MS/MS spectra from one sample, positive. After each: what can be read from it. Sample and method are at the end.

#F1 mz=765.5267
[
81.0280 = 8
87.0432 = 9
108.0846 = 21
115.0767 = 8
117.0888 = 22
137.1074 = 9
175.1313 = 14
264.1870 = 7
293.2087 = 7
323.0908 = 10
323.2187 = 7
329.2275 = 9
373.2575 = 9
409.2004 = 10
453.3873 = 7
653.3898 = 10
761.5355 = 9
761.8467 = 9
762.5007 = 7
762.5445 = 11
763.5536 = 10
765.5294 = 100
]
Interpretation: Fragments with one fitting formula: 137.1074 C8H13N2+, 87.0432 C4H7O2+. Formula: undetermined. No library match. It comes off at 8.6 min.

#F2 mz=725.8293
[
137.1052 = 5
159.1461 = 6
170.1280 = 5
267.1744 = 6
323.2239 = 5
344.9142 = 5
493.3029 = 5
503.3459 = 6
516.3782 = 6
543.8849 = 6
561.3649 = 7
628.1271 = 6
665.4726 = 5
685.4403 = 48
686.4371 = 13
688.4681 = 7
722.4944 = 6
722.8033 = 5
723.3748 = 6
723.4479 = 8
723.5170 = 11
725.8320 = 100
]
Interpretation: Fragments with one fitting formula: 170.1280 C8H16N3O+. Formula: undetermined. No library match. It comes off at 10.2 min.

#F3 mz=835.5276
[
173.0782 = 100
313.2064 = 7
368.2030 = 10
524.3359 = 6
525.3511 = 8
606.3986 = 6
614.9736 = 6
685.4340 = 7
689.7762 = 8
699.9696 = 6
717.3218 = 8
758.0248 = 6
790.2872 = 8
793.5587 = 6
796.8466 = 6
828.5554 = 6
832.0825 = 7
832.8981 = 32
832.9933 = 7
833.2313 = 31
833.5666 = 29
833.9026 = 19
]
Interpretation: Formula: undetermined. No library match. It comes off at 10.1 min.

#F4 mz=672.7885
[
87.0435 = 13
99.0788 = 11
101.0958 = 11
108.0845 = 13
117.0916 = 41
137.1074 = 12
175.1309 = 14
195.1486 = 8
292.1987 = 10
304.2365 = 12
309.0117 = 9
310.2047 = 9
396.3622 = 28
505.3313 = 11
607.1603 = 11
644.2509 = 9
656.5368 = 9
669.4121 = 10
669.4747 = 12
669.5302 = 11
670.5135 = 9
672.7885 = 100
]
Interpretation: Fragments with one fitting formula: 137.1074 C8H13N2+, 101.0958 C6H13O+, 87.0435 C4H7O2+. Formula: undetermined. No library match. It comes off at 9.0 min.
